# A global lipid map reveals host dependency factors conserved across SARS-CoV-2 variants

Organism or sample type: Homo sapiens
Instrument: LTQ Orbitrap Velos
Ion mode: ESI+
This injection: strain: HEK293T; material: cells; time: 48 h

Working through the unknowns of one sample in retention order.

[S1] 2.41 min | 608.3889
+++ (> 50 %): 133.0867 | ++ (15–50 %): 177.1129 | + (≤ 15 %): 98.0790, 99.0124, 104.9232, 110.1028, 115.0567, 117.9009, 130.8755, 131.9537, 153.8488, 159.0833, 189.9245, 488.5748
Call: [M+NH4]+ of C26H54O14, probably HO-PEG13-OH, OCCOCCOCCOCCOCCOCCOCCOCCOCCOCCOCCOCCOCCO. Likely class: Organooxygen compounds. Confidence 0.78.
Peaks: m/z 133.0867 C6H13O3+; m/z 177.1129 C8H17O4+
Ranked candidates for C26H54O14 [M+NH4]+: HO-PEG13-OH, OCCOCCOCCOCCOCCOCCOCCOCCOCCOCCOCCOCCOCCO: 0.78; something else: 0.22

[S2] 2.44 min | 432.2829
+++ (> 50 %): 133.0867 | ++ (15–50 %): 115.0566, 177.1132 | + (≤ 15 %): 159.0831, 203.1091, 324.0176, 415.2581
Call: [M+NH4]+ of C18H38O10, probably Nonaethylene glycol, OCCOCCOCCOCCOCCOCCOCCOCCOCCO. Likely class: Organooxygen compounds. Confidence 0.77.
Peaks: m/z 133.0867 C6H13O3+; m/z 177.1132 C8H17O4+
Ranked candidates for C18H38O10 [M+NH4]+: Nonaethylene glycol, OCCOCCOCCOCCOCCOCCOCCOCCOCCO: 0.77; something else: 0.23

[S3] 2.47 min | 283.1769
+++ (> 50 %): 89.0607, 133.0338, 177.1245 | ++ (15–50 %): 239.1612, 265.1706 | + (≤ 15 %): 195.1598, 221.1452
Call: Composition C12H27O7+; not identified further. A better scan would help confirm this.

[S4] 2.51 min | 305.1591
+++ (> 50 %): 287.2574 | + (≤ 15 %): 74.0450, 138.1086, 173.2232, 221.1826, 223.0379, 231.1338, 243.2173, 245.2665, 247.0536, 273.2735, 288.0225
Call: Composition C12H26NaO7+; not identified further. Another ion of the same compound would help confirm this. Much of the strong signal is not assigned to this ion.

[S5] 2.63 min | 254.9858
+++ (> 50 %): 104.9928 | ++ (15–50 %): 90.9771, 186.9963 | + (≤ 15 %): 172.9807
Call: Likely salt cluster ion: C5H7O6Na4+. Confidence 0.97.

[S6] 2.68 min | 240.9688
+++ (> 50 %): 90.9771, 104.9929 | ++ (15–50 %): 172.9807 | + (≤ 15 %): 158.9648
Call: Likely salt cluster ion: C4H5O6Na4+. Confidence 0.97.

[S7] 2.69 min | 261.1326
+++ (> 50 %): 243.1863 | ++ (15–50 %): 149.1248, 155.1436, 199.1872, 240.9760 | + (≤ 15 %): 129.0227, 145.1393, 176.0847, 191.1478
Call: Ion formula probably C10H22NaO6+. A better scan would help confirm this. Much of the strong signal is not assigned to this ion.

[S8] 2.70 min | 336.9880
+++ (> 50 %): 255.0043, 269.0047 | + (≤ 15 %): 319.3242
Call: Likely inorganic or metal-containing ion. A better scan would help confirm this. Confidence 0.78.

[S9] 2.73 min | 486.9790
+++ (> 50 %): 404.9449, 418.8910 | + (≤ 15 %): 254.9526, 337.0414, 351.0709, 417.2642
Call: Likely salt cluster ion: C10H12O10F3Na6+. A better scan would help confirm this. Confidence 0.76.

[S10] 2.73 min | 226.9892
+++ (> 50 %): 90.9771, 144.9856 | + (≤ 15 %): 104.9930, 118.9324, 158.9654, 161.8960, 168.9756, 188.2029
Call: Likely inorganic or metal-containing ion. Confidence 0.80.

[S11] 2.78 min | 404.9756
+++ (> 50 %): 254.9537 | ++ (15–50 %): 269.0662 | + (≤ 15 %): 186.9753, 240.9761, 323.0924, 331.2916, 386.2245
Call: Likely salt cluster ion: C8H9O8F3Na5+. A better scan would help confirm this. Confidence 0.92.

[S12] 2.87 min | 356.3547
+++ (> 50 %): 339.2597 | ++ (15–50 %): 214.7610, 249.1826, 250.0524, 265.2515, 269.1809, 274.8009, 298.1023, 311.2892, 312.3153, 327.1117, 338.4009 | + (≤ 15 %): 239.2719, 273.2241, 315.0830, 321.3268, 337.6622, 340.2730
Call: Ion formula probably C22H46NO2+. A better scan would help confirm this. Much of the strong signal is not assigned to this ion.

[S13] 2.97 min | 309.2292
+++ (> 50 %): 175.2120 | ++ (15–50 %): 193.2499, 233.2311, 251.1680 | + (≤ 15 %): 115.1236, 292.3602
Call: Ion formula probably C15H33O6+. A better scan would help confirm this.

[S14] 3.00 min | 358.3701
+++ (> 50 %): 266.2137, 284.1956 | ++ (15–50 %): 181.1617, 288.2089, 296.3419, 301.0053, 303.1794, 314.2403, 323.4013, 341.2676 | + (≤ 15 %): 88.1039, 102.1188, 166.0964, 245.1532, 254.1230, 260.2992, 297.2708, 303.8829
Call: Ion formula probably C22H48NO2+. Much of the strong signal is not assigned to this ion.

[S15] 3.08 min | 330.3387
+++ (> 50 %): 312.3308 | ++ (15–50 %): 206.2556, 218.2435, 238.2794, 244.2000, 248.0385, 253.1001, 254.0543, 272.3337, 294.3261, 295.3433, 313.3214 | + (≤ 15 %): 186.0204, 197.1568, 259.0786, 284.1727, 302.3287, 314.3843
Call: Ion formula probably C20H44NO2+. Much of the strong signal is not assigned to this ion.

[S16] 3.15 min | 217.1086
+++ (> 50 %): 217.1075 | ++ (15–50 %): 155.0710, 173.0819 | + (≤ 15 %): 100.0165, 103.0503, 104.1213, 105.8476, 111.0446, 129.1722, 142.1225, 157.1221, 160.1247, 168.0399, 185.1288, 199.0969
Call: Small ions: 173.0819 C8H13O4+, 155.0710 C8H11O3+, 111.0446 C6H7O2+. No confident formula. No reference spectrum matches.

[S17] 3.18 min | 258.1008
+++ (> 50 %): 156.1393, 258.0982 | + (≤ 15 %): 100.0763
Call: Small ions: 100.0763 C5H10NO+. No confident formula. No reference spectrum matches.

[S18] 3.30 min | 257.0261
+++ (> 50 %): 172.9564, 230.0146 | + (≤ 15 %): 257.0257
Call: Ion formula probably C11H11Cl2N2O+. A better scan would help confirm this. Confidence 0.68.
Peaks: m/z 172.9564 C7H3Cl2O+ (C4H8N2 lost); m/z 230.0146 C10H10Cl2NO+ (HCN lost); m/z 257.0257 precursor

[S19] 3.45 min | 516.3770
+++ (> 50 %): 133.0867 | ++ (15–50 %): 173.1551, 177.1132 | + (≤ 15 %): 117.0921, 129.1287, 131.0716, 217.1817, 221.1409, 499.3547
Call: [M+NH4]+ of C24H50O10; best candidate, uncertain: CCCCCCOCCOCCOCCOCCOCCOCCOCCOCCOCCO. Likely class: Organooxygen compounds. Confidence 0.61.
Peaks: m/z 117.0921 C6H13O2+; m/z 129.1287 C8H17O+; m/z 131.0716 C6H11O3+; m/z 133.0867 C6H13O3+; m/z 173.1551 C10H21O2+; m/z 177.1132 C8H17O4+; m/z 217.1817 C12H25O3+
Ranked candidates for C24H50O10 [M+NH4]+: CCCCCCOCCOCCOCCOCCOCCOCCOCCOCCOCCO: 0.61; CCC(C)CCOCCOCCOCCOCCOCCOCCOCCOCCOCCO (in silico): 0.03; something else: 0.36

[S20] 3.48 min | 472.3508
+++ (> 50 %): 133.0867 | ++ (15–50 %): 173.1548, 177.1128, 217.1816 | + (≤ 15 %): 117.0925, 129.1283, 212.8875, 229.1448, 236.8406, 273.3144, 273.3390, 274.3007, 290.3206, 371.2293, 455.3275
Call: [M+NH4]+ of C22H46O9; best candidate, uncertain: CCCCCCOCCOCCOCCOCCOCCOCCOCCOCCO. Likely class: Organooxygen compounds. Confidence 0.65.
Peaks: m/z 117.0925 C6H13O2+; m/z 129.1283 C8H17O+; m/z 133.0867 C6H13O3+; m/z 173.1548 C10H21O2+; m/z 177.1128 C8H17O4+; m/z 217.1816 C12H25O3+; m/z 229.1448 C12H21O4+; m/z 371.2293 C16H35O9+
Ranked candidates for C22H46O9 [M+NH4]+: CCCCCCOCCOCCOCCOCCOCCOCCOCCOCCO: 0.65; CCC(C)CCOCCOCCOCCOCCOCCOCCOCCOCCO: 0.08; something else: 0.27

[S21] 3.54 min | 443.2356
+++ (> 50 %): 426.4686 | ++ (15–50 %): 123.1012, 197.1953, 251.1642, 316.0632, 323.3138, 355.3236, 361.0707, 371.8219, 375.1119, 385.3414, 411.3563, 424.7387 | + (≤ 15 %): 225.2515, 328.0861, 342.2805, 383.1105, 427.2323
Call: Ion formula probably C28H31N2O3+. Much of the strong signal is not assigned to this ion.

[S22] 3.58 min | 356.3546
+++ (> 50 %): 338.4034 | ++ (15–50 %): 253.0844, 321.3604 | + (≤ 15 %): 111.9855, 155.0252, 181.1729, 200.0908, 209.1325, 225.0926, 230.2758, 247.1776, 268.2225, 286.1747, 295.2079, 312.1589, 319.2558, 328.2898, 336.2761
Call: Ion formula probably C22H46NO2+. Much of the strong signal is not assigned to this ion.

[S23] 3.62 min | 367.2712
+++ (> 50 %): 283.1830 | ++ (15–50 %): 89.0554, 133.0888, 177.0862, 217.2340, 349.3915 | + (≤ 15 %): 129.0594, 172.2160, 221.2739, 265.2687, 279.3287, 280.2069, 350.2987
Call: Composition C18H39O7+; not identified further. A better scan would help confirm this. Much of the strong signal is not assigned to this ion.

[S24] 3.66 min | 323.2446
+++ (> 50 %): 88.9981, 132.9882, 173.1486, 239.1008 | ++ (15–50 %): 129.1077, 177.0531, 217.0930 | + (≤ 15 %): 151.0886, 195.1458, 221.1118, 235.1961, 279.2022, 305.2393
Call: Composition C16H35O6+; not identified further. A better scan would help confirm this. Much of the strong signal is not assigned to this ion.

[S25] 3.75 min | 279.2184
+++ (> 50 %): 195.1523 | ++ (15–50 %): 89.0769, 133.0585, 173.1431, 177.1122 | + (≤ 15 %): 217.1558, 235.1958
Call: Composition C14H31O5+; not identified further. A better scan would help confirm this. Much of the strong signal is not assigned to this ion.
